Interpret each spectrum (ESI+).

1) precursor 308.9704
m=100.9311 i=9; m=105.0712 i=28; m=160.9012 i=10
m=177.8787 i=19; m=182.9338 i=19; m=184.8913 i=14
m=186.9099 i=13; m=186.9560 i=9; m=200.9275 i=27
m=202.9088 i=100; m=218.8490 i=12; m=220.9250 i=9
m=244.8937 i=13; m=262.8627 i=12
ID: Reads as inorganic or metal-containing ion. It comes off at 2339 s.

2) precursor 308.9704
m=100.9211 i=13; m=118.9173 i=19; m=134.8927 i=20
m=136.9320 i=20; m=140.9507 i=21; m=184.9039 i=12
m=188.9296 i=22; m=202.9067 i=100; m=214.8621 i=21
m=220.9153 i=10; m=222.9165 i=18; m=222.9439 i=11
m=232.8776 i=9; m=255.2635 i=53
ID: Reads as inorganic or metal-containing ion. It comes off at 419 s.

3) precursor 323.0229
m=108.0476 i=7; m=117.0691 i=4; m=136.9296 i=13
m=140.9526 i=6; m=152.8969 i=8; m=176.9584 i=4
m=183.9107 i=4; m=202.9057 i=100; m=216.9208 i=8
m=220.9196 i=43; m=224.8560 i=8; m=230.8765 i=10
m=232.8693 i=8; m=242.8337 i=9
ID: Reads as inorganic or metal-containing ion. It comes off at 257 s.

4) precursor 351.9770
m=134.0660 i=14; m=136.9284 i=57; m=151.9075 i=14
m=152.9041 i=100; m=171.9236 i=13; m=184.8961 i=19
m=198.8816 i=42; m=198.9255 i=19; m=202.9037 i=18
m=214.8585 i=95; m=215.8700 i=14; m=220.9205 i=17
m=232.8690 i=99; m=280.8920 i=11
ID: Reads as inorganic or metal-containing ion. It comes off at 217 s.

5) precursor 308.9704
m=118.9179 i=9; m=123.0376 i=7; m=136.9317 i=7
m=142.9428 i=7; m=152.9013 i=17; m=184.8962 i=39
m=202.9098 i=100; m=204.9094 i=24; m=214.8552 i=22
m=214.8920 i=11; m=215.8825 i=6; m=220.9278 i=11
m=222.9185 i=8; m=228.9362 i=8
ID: Reads as inorganic or metal-containing ion. It comes off at 245 s.

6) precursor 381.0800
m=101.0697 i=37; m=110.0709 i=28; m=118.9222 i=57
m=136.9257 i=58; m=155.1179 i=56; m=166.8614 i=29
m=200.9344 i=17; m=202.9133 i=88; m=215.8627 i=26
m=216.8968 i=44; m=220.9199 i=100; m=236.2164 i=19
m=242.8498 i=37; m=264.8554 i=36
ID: Reads as inorganic or metal-containing ion. It comes off at 163 s.

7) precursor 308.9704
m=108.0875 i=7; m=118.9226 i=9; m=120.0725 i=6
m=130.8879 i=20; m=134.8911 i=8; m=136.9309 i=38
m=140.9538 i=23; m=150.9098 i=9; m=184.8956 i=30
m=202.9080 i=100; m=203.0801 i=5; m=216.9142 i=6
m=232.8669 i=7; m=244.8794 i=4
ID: Reads as inorganic or metal-containing ion. It comes off at 315 s.

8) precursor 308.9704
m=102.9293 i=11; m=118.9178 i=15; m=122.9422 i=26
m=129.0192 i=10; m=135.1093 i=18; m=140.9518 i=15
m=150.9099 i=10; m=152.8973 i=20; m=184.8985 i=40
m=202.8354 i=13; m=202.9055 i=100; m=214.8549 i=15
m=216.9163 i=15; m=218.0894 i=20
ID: Reads as inorganic or metal-containing ion. It comes off at 209 s.

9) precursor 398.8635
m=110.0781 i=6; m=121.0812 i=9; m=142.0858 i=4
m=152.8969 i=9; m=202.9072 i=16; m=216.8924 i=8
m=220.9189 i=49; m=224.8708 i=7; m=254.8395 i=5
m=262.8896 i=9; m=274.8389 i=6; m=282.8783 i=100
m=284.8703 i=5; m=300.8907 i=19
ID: Reads as inorganic or metal-containing ion. It comes off at 187 s.

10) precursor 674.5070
m=101.0979 i=3; m=105.0745 i=3; m=115.0752 i=24 <C6H11O2+>
m=117.0913 i=100 <C6H13O2+>; m=118.0934 i=6; m=133.0863 i=3
m=149.1282 i=2; m=159.1315 i=3; m=175.1332 i=11 <C9H19O3+>
m=184.0744 i=4; m=199.1377 i=2; m=283.1685 i=2
m=317.2503 i=3; m=325.1272 i=2
ID: Tentatively PPG (11), CC(O)COC(C)COC(C)COC(C)COC(C)COC(C)COC(C)COC(C)COC(C)COC(C)COC(C)CO (C33H68O12, [M+NH4]+). Class: Organooxygen compounds. This scan alone may not settle the call. It comes off at 2072 s.
Ranked candidates for C33H68O12 [M+NH4]+: PPG (11), CC(O)COC(C)COC(C)COC(C)COC(C)COC(C)COC(C)COC(C)COC(C)COC(C)COC(C)CO: 0.62; other: 0.38

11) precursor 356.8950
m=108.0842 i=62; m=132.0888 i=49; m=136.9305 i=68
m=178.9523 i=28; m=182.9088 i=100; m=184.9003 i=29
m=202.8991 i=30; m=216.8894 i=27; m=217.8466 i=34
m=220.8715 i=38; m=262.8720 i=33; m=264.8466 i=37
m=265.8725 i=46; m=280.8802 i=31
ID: Reads as inorganic or metal-containing ion. It comes off at 263 s.

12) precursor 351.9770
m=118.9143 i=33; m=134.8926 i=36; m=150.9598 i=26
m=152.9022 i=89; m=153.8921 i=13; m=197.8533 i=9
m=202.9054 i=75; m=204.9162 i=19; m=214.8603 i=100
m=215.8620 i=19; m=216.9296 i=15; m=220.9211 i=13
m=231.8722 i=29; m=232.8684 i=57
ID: Reads as inorganic or metal-containing ion. It comes off at 439 s.

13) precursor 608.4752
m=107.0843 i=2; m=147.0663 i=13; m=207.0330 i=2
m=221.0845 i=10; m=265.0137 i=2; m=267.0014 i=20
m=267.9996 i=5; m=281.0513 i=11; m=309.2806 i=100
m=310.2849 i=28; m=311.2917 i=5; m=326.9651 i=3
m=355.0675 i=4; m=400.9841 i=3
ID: Likely formula C32H62O9 ([M+NH4]+, ion C32H66NO9+). It comes off at 2260 s.

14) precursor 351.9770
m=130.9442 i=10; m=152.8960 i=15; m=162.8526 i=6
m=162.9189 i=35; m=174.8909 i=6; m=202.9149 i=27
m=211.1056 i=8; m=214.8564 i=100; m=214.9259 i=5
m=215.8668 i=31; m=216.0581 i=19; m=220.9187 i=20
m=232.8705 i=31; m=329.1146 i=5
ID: Reads as inorganic or metal-containing ion. It comes off at 2404 s.

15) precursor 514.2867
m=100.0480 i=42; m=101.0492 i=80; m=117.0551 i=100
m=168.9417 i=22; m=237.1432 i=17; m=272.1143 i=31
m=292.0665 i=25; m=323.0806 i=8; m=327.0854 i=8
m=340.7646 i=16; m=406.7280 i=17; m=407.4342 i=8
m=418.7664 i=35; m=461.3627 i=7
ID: Best ion formula, uncertain: C22H44NO12+. Much of the strong signal is not assigned to this ion. It comes off at 714 s.

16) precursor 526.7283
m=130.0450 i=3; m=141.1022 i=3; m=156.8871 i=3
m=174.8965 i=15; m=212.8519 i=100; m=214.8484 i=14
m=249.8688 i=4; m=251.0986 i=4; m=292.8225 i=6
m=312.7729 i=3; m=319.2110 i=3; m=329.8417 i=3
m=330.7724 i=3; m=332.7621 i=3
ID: Reads as inorganic or metal-containing ion. It comes off at 151 s.

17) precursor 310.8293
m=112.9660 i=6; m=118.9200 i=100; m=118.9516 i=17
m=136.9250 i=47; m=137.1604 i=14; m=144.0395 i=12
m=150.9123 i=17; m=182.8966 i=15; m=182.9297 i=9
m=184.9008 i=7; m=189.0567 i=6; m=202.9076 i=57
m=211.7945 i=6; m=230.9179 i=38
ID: Reads as inorganic or metal-containing ion. It comes off at 157 s.

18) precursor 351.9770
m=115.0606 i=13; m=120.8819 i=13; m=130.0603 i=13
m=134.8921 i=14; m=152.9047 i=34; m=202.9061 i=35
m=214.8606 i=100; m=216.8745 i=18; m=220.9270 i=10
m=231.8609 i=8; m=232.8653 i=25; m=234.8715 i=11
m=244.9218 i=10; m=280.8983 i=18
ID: Reads as inorganic or metal-containing ion. It comes off at 392 s.

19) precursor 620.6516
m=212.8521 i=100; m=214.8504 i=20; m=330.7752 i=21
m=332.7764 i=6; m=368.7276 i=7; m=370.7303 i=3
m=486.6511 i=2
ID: Reads as inorganic or metal-containing ion. It comes off at 130 s.

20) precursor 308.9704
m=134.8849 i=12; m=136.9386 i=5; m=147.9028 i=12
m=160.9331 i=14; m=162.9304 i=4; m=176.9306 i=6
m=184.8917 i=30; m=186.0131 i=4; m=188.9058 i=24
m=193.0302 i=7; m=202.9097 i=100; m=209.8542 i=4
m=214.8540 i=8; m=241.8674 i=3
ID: Reads as inorganic or metal-containing ion. It comes off at 368 s.

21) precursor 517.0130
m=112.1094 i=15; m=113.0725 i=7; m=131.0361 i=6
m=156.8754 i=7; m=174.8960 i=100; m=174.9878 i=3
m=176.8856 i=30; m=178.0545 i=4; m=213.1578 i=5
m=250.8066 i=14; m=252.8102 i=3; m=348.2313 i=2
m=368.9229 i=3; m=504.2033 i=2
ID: Reads as inorganic or metal-containing ion. This scan alone may not settle the call. It comes off at 142 s.

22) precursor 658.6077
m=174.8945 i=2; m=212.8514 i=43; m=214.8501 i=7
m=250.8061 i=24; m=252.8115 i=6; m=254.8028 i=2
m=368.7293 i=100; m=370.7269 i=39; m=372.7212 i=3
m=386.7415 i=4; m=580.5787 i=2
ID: Reads as inorganic or metal-containing ion. It comes off at 115 s.

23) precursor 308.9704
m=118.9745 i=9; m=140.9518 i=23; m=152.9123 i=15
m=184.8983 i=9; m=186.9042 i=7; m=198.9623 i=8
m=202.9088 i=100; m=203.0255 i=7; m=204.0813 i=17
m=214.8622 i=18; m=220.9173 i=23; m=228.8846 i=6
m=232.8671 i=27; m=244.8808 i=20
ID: Reads as inorganic or metal-containing ion. It comes off at 290 s.

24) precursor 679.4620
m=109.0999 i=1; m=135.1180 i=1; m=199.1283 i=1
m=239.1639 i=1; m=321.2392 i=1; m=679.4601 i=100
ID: Best ion formula, uncertain: C33H68NaO12+. This ion alone may not settle the call. It comes off at 2073 s.

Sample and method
Source given for the study: Homo sapiens
MS platform: 6530 QTOF
Title: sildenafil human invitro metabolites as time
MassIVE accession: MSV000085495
